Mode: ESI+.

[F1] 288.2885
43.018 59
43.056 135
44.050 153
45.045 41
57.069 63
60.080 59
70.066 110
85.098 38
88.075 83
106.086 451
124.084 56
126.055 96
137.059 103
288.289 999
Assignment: Best ion formula, uncertain: C17H38NO2+. Confidence 0.80. tR 141.0 min.
Peak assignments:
m/z 43.018 C2H3O+
m/z 57.069 C4H9+
m/z 288.289 C17H38NO2+ (precursor)

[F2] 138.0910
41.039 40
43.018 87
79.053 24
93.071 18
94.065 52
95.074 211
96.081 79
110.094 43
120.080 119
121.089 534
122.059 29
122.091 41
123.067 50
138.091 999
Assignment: Ion C8H12NO+, likely [M+H]+ of C8H11NO; structure open. Confidence 0.74. tR 141.1 min.
Candidates, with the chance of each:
2,4,6-Trimethylpyridine 1-oxide, Cc1cc(C)[n+]([O-])c(C)c1 as [M+H]+ (25%)
1-hydroxy-2,4,5-trimethylpyridin-1-ium, Cc1cc(C)[n+](O)cc1C as [M]+ (13%)
1-hydroxy-2,3,6-trimethylpyridin-1-ium, Cc1ccc(C)[n+](O)c1C as [M]+ (9%)
1-hydroxy-2,3,4-trimethylpyridin-1-ium, Cc1cc[n+](O)c(C)c1C as [M]+ (7%)
2,3,5-trimethyl-1-oxidopyridin-1-ium, Cc1cc(C)c(C)[n+]([O-])c1 as [M+H]+ (4%)
none of these (42%)
Peak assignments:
m/z 41.039 C3H5+ loss of C5H7NO
m/z 43.018 C2H3O+ loss of C6H9N
m/z 94.065 C6H8N+ loss of C2H4O
m/z 120.080 C8H10N+ loss of H2O
m/z 121.089 C8H11N+•
m/z 122.059 C7H8NO+ loss of CH4
m/z 138.091 C8H12NO+ (precursor)

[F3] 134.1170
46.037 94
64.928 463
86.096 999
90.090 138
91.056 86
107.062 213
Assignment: Best ion formula, uncertain: C6H16NO2+. The call may need more than this one scan. Confidence 0.84. tR 141.2 min.
Peak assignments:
m/z 86.096 C5H12N+ loss of CH4O2

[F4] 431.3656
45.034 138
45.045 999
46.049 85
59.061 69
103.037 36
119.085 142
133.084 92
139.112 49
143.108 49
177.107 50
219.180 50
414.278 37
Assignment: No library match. Ranked ion formulas (unconfirmed): C27H47N2O2+ 0.08. By mass alone: 59.061 C2H7N2+, 45.034 C2H5O+. tR 141.2 min.

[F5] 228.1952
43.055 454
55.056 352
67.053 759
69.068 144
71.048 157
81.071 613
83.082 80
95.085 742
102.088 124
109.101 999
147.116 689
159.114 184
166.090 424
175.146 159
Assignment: Composition C13H26NO2+; not identified further. This scan alone may not settle the call. Confidence 0.97. tR 141.3 min.
Peak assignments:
m/z 43.055 C3H7+ loss of C10H19NO2
m/z 71.048 C4H7O+ loss of C9H19NO
m/z 95.085 C7H11+ loss of C6H15NO2
m/z 109.101 C8H13+ loss of C5H13NO2
m/z 147.116 C11H15+ loss of C2H11NO2

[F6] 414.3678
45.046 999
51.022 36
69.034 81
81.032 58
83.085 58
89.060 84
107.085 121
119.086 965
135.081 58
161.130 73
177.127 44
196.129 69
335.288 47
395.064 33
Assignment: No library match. Ranked ion formulas (unconfirmed): C23H48N3O3+ 0.46. By mass alone: 119.086 C9H11+, 89.060 C4H9O2+, 83.085 C6H11+. tR 141.3 min.

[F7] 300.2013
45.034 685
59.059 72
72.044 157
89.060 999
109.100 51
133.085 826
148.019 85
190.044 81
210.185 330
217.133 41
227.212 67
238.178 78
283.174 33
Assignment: Likely Hexaethylene glycol, OCCOCCOCCOCCOCCOCCO (C12H26O7, [M+NH4]+). Confidence 0.87. tR 141.4 min.
Candidates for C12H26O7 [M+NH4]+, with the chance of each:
Hexaethylene glycol, OCCOCCOCCOCCOCCOCCO (87%)
none of these (13%)
Peak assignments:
m/z 45.034 C2H5O+
m/z 89.060 C4H9O2+ (piece *CCOCCO)
m/z 109.100 C8H13+ loss of C4H17NO7
m/z 133.085 C6H13O3+ (piece *CCOCCOCCO)

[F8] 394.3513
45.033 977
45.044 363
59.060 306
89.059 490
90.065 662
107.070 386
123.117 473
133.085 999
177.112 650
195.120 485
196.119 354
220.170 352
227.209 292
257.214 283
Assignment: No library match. Formula: undetermined. By mass alone: 123.117 C9H15+, 107.070 C4H11O3+, 89.059 C4H9O2+, 59.060 C2H7N2+, 45.033 C2H5O+. Commonly read as 89.059 (polyethylene glycol unit), though other structures fit. tR 141.4 min.

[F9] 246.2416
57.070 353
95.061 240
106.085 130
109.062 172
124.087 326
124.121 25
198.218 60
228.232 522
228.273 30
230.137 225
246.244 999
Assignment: Best ion formula, uncertain: C14H32NO2+. tR 141.4 min.

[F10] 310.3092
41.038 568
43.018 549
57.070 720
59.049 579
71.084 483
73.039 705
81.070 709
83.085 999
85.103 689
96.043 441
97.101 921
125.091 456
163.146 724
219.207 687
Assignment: Best ion formula, uncertain: C20H40NO+. tR 141.4 min.

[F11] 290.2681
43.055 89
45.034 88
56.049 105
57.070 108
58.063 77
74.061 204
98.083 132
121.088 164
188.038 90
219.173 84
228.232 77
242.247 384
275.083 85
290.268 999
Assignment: Best ion formula, uncertain: C16H36NO3+. Confidence 0.86. tR 141.5 min.
Candidates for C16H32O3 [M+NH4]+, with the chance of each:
16-hydroxypalmitic acid, O=C(O)CCCCCCCCCCCCCCCO (22%)
none of these (78%)
Peak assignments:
m/z 43.055 C3H7+
m/z 45.034 C2H5O+
m/z 56.049 C3H6N+
m/z 57.070 C4H9+
m/z 74.061 C3H8NO+
m/z 228.232 C14H30NO+ loss of C2H6O2
m/z 242.247 C15H32NO+ loss of CH4O2
m/z 290.268 C16H36NO3+ (precursor)

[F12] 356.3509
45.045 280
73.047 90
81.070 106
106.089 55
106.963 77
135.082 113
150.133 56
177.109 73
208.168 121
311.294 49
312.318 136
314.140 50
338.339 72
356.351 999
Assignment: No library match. Formula: undetermined. Precursor loses H2O to 338.339, C2H7N to 311.294. By mass alone: 81.070 C6H9+. tR 141.6 min.

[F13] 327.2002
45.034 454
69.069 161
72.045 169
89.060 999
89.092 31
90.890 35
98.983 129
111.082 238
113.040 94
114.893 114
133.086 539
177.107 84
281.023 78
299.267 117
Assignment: Likely heptaethylene glycol, OCCOCCOCCOCCOCCOCCOCCO (C14H30O8, [M+H]+). Likely class: Organooxygen compounds. This scan alone may not settle the call. Confidence 0.82. tR 141.8 min.
Candidates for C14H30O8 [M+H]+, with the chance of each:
heptaethylene glycol, OCCOCCOCCOCCOCCOCCOCCO (82%)
none of these (18%)
Peak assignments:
m/z 45.034 C2H5O+
m/z 69.069 C5H9+
m/z 89.060 C4H9O2+ (piece *CCOCCO)
m/z 133.086 C6H13O3+ (piece *CCOCCOCCO)

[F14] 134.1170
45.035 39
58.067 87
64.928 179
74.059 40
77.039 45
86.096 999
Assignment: Best ion formula, uncertain: C6H16NO2+. The call may need more than this one scan. Confidence 0.84. tR 141.8 min.
Peak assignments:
m/z 86.096 C5H12N+ loss of CH4O2

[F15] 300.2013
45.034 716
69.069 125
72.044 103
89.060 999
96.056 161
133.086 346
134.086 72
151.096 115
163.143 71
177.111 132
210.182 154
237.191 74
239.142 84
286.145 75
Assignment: Likely Hexaethylene glycol, OCCOCCOCCOCCOCCOCCO (C12H26O7, [M+NH4]+). Confidence 0.87. tR 141.9 min.
Candidates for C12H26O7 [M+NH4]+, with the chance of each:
Hexaethylene glycol, OCCOCCOCCOCCOCCOCCO (87%)
none of these (13%)
Peak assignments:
m/z 45.034 C2H5O+
m/z 69.069 C5H9+
m/z 89.060 C4H9O2+ (piece *CCOCCO)
m/z 133.086 C6H13O3+ (piece *CCOCCOCCO)
m/z 151.096 C6H15O4+ (piece *OCCOCCOCCO)

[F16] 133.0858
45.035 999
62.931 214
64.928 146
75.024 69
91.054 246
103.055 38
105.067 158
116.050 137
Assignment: Best ion formula, uncertain: C6H13O3+. May be an in-source fragment. tR 141.9 min.

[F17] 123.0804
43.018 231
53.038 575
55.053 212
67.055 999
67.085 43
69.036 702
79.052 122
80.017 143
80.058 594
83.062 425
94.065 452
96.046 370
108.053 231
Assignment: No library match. Formula: undetermined. By mass alone: 94.065 C6H8N+, 67.055 C5H7+, 55.053 C4H7+, 43.018 C2H3O+. tR 142.0 min.

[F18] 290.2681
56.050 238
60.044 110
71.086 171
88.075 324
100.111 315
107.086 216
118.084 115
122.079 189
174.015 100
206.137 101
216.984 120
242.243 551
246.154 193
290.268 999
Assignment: Best ion formula, uncertain: C16H36NO3+. This scan alone may not settle the call. tR 142.0 min.

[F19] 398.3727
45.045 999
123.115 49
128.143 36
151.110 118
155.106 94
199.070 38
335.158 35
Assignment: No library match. Ranked ion formulas (unconfirmed): C23H48N3O2+ 0.46. tR 142.1 min.

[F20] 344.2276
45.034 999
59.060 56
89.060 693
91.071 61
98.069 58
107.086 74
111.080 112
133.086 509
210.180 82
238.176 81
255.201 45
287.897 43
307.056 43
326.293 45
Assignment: [M+NH4]+ of C14H30O8; probably heptaethylene glycol, OCCOCCOCCOCCOCCOCCOCCO or a near isomer. Likely class: Organooxygen compounds. Confidence 0.84. tR 142.2 min.
Candidates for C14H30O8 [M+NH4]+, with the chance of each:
heptaethylene glycol, OCCOCCOCCOCCOCCOCCOCCO (43%)
none of these (57%)
Peak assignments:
m/z 45.034 C2H5O+
m/z 89.060 C4H9O2+
m/z 107.086 C8H11+
m/z 111.080 C7H11O+
m/z 133.086 C6H13O3+

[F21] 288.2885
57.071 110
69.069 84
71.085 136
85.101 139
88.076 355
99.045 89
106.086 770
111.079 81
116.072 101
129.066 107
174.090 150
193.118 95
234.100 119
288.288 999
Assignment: Ion C17H38NO2+, likely [M+H]+ of C17H37NO2; structure open. Confidence 0.86. tR 142.2 min.
Candidates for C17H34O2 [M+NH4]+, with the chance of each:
Methyl hexadecanoate, CCCCCCCCCCCCCCCC(=O)OC (13%)
FA 17:0, CCCCCCCCCCCCCCCCC(=O)O (4%)
none of these (83%)
Peak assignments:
m/z 69.069 C5H9+
m/z 71.085 C5H11+
m/z 85.101 C6H13+
m/z 88.076 C4H10NO+
m/z 106.086 C4H12NO2+ loss of C13H26
m/z 288.288 C17H38NO2+ (precursor)

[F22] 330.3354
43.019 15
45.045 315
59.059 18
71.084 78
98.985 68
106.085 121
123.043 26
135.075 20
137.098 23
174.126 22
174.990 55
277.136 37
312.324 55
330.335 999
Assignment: Best ion formula, uncertain: C20H44NO2+. tR 142.3 min.

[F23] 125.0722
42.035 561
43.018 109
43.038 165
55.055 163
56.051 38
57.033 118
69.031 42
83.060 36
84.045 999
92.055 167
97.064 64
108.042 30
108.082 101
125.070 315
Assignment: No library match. Formula: undetermined. By mass alone: 84.045 C4H6NO+, 55.055 C4H7+, 43.018 C2H3O+, 42.035 C2H4N+. Commonly read as 84.045 (glutamate or glutamine fragment), though other structures fit. tR 142.3 min.

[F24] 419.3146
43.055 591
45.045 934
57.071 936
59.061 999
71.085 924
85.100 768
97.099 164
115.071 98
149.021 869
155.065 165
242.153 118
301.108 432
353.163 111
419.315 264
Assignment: Best ion formula, uncertain: C26H43O4+. The call may need more than this one scan. tR 142.4 min.

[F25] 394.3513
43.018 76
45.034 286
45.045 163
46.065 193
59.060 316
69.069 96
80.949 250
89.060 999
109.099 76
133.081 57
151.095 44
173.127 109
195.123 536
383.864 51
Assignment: Best ion formula, uncertain: C21H48NO5+. The call may need more than this one scan. Confidence 0.65. tR 142.6 min.
Peak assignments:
m/z 43.018 C2H3O+
m/z 45.034 C2H5O+
m/z 69.069 C5H9+
m/z 195.123 C8H19O5+ loss of C13H29N

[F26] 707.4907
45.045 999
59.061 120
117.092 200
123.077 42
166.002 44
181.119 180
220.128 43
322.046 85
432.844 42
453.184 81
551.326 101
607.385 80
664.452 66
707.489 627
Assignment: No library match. Formula: undetermined. By mass alone: 117.092 C6H13O2+, 59.061 C2H7N2+. tR 142.6 min.

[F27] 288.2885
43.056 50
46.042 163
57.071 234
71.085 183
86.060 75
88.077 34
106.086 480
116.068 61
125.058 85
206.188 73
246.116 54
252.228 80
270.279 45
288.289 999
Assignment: Composition C17H38NO2+; not identified further. Confidence 0.95. tR 142.8 min.
Candidates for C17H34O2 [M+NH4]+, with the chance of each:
Methyl hexadecanoate, CCCCCCCCCCCCCCCC(=O)OC (29%)
FA 17:0, CCCCCCCCCCCCCCCCC(=O)O (9%)
none of these (62%)
Peak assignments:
m/z 57.071 C4H9+
m/z 71.085 C5H11+
m/z 86.060 C4H8NO+
m/z 106.086 C4H12NO2+ loss of C13H26
m/z 270.279 C17H36NO+ loss of H2O
m/z 288.289 C17H38NO2+ (precursor)

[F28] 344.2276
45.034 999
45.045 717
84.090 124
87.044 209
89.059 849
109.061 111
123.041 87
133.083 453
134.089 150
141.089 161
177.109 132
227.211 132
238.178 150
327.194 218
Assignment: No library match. Formula: undetermined. By mass alone: 89.059 C4H9O2+, 87.044 C4H7O2+, 45.034 C2H5O+. Commonly read as 89.059 (polyethylene glycol unit), though other structures fit. tR 142.9 min.

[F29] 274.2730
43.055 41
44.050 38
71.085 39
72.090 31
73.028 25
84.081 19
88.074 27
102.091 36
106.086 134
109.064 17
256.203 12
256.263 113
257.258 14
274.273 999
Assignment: [M+H]+ of C16H35NO2; a weak lead is Lauryldiethanolamine, CCCCCCCCCCCCN(CCO)CCO or something close to it. Confidence 0.62. tR 142.9 min.
Candidates, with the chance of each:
Lauryldiethanolamine, CCCCCCCCCCCCN(CCO)CCO as [M+H]+ (32%)
Palmitic acid, CCCCCCCCCCCCCCCC(=O)O as [M+NH4]+ (20%)
none of these (48%)
Peak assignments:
m/z 43.055 C3H7+
m/z 44.050 C2H6N+
m/z 71.085 C5H11+
m/z 73.028 C3H5O2+
m/z 84.081 C5H10N+ loss of C11H26O2
m/z 102.091 C5H12NO+ loss of C11H24O
m/z 106.086 C4H12NO2+ loss of C12H24
m/z 256.263 C16H34NO+ loss of H2O
m/z 274.273 C16H36NO2+ (precursor)

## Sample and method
Species: Homo sapiens
Instrument: 6545 Q-TOF LC/MS
Title: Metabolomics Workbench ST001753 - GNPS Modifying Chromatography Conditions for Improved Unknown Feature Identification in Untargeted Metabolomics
